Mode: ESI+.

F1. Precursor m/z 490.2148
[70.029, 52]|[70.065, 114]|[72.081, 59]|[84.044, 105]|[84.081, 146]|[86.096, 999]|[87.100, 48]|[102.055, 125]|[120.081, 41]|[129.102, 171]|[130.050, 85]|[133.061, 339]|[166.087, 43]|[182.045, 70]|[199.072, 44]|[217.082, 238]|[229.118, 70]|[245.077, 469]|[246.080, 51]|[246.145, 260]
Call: Likely magnesium adduct ion: MgC18H34N4O10+. (p = 0.54). Elutes at 0.5 min.

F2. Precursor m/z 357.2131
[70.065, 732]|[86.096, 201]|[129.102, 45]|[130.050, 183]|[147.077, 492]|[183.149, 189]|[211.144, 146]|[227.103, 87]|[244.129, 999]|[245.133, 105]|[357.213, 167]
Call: Tentatively Ile-Pro-Gln, CCC(C)C(N)C(=O)N1CCCC1C(=O)NC(CCC(N)=O)C(=O)O or a related isomer (C16H28N4O5, [M+H]+). (p = 0.53). Elutes at 0.6 min.
Possible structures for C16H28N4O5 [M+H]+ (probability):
  Ile-Pro-Gln, CCC(C)C(N)C(=O)N1CCCC1C(=O)NC(CCC(N)=O)C(=O)O: 38%
  Leu-Pro-Gln, CC(C)CC(N)C(=O)N1CCCC1C(=O)NC(CCC(N)=O)C(=O)O: 20%
  something else: 42%
Peak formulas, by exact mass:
  m/z 357.213 C16H29N4O5+ precursor
  m/z 244.129 C10H18N3O4+
  m/z 227.103 C10H15N2O4+
  m/z 211.144 C11H19N2O2+
  m/z 183.149 C10H19N2O+
  m/z 147.077 C5H11N2O3+
  m/z 130.050 C5H8NO3+
  m/z 129.102 C6H13N2O+
  m/z 86.096 C5H12N+
  m/z 70.065 C4H8N+

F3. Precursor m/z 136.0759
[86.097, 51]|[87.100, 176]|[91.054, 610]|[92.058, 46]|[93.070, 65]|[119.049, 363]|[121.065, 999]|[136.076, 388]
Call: Ion formula C8H10NO+; adduct and structure open. May be an in-source fragment. Elutes at 0.3 min.

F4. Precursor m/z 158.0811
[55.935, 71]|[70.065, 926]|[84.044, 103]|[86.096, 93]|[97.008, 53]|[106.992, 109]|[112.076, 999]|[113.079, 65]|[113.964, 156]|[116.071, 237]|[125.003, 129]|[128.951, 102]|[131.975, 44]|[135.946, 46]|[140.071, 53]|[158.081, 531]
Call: Likely N-acetylproline, CC(=O)N1CCCC1C(=O)O (C7H11NO3, [M+H]+). (p = 0.72). Elutes at 0.6 min.
Possible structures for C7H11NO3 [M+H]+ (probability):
  N-acetylproline, CC(=O)N1CCCC1C(=O)O: 72%
  something else: 28%
Peak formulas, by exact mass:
  m/z 158.081 C7H12NO3+ precursor
  m/z 140.071 C7H10NO2+ loss of H2O
  m/z 116.071 C5H10NO2+ loss of C2H2O
  m/z 112.076 C6H10NO+ loss of CH2O2
  m/z 86.096 C5H12N+ loss of C2O3
  m/z 84.044 C4H6NO+ loss of C3H6O2
  m/z 70.065 C4H8N+ pyrrolinium (proline/pyrrolidine immonium)

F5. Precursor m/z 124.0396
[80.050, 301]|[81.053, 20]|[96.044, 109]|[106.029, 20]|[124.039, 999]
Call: Likely nicotinic acid, O=C(O)c1cccnc1 (C6H5NO2, [M+H]+). Likely class: Pyridines and derivatives. (p = 0.89). Elutes at 0.3 min.
Possible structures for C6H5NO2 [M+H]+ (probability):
  nicotinic acid, O=C(O)c1cccnc1: 89%
  something else: 11%
Peak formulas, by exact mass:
  m/z 124.039 C6H6NO2+ precursor
  m/z 106.029 C6H4NO+ loss of H2O
  m/z 96.044 C5H6NO+ loss of CO
  m/z 80.050 C5H6N+ loss of CO2

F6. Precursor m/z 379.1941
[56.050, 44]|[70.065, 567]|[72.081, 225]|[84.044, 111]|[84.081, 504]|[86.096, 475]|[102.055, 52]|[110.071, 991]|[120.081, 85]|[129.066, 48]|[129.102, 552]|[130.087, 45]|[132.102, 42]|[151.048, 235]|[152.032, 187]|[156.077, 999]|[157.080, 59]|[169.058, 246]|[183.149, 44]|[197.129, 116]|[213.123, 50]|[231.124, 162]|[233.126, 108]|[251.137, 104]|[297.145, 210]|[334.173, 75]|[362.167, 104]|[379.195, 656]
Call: Best ion formula, uncertain: C16H28N4NaO5+. Another ion of the same compound would help confirm this. (p = 0.52). Elutes at 0.6 min.
Peak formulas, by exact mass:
  m/z 379.195 C16H28N4NaO5+ precursor
  m/z 297.145 C14H21N2O5+ loss of C2H7N2Na
  m/z 251.137 C11H20N2NaO3+
  m/z 233.126 C11H18N2NaO2+
  m/z 213.123 C10H17N2O3+
  m/z 197.129 C10H17N2O2+
  m/z 183.149 C10H19N2O+
  m/z 169.058 C5H10N2NaO3+
  m/z 156.077 C6H10N3O2+
  m/z 152.032 C5H7NNaO3+
  m/z 151.048 C5H8N2NaO2+
  m/z 132.102 C6H14NO2+
  m/z 130.087 C6H12NO2+
  m/z 129.102 C6H13N2O+
  m/z 129.066 C5H9N2O2+
  m/z 120.081 C8H10N+
  m/z 110.071 C5H8N3+
  m/z 102.055 C4H8NO2+
  m/z 86.096 C5H12N+
  m/z 84.081 C5H10N+
  m/z 84.044 C4H6NO+
  m/z 72.081 C4H10N+
  m/z 70.065 C4H8N+
  m/z 56.050 C3H6N+

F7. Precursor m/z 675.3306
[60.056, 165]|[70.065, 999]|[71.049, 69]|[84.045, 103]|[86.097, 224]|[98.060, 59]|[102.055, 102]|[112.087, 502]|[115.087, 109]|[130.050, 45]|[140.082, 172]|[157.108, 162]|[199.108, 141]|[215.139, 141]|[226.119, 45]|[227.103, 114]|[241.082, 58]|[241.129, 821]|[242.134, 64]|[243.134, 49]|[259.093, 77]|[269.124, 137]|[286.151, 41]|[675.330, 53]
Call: Tentatively CC(C)CC(NC(=O)C(CCC(=O)O)NC(=O)C(N)CCCN=C(N)N)C(=O)NC(CCC(=O)O)C(=O)NC(CCC(=O)O)C(=O)O or a related isomer (C27H46N8O12, [M+H]+). Likely class: Polypeptides. (p = 0.50). Elutes at 0.5 min.
Peak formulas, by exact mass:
  m/z 675.330 C27H47N8O12+ precursor
  m/z 286.151 C11H20N5O4+
  m/z 259.093 C10H15N2O6+
  m/z 241.129 C10H17N4O3+
  m/z 241.082 C10H13N2O5+
  m/z 227.103 C10H15N2O4+
  m/z 226.119 C10H16N3O3+
  m/z 215.139 C10H19N2O3+
  m/z 199.108 C9H15N2O3+
  m/z 157.108 C6H13N4O+
  m/z 140.082 C6H10N3O+
  m/z 130.050 C5H8NO3+
  m/z 115.087 C5H11N2O+
  m/z 112.087 C5H10N3+
  m/z 102.055 C4H8NO2+
  m/z 98.060 C5H8NO+
  m/z 86.097 C5H12N+
  m/z 84.045 C4H6NO+
  m/z 71.049 C4H7O+
  m/z 70.065 C4H8N+

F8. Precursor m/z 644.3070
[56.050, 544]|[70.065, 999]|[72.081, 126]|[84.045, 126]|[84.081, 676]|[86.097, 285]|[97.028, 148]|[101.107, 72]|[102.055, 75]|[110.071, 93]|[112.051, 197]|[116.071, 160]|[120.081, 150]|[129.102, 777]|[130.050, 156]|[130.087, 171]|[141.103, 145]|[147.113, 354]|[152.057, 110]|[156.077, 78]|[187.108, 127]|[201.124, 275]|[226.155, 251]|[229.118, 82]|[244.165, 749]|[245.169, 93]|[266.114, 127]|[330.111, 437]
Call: Ion C27H46N7O9S+, likely [M+H]+ of C27H45N7O9S; structure open. Likely class: Polypeptides. (p = 0.90). Elutes at 0.5 min.
Peak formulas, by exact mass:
  m/z 244.165 C11H22N3O3+
  m/z 229.118 C10H17N2O4+
  m/z 226.155 C11H20N3O2+
  m/z 201.124 C9H17N2O3+
  m/z 187.108 C8H15N2O3+
  m/z 156.077 C6H10N3O2+
  m/z 152.057 C5H6N5O+
  m/z 147.113 C6H15N2O2+
  m/z 141.103 C7H13N2O+
  m/z 130.087 C6H12NO2+
  m/z 130.050 C5H8NO3+
  m/z 129.102 C6H13N2O+
  m/z 120.081 C8H10N+
  m/z 116.071 C5H10NO2+
  m/z 112.051 C4H6N3O+
  m/z 110.071 C5H8N3+
  m/z 102.055 C4H8NO2+
  m/z 101.107 C5H13N2+
  m/z 97.028 C5H5O2+
  m/z 86.097 C5H12N+
  m/z 84.081 C5H10N+
  m/z 84.045 C4H6NO+
  m/z 72.081 C4H10N+
  m/z 70.065 C4H8N+
  m/z 56.050 C3H6N+

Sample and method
Organisms in the study include: Bacteroides vulgatus ATCC 8482, Bacteroides uniformis, Bacteroides salanitronis DSM 18170, Bacteroides massiliensis
Instrument: Q Exactive
Study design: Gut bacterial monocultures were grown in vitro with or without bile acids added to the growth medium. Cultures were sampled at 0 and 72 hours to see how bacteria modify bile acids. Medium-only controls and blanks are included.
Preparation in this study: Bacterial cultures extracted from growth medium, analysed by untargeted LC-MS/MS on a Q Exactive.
Material: bacterial culture
Strain: G010509575 | Faecalibacterium Prausnitzii ATCC 27768
Time: 72 h
Treatment: no bile acids (control)
Data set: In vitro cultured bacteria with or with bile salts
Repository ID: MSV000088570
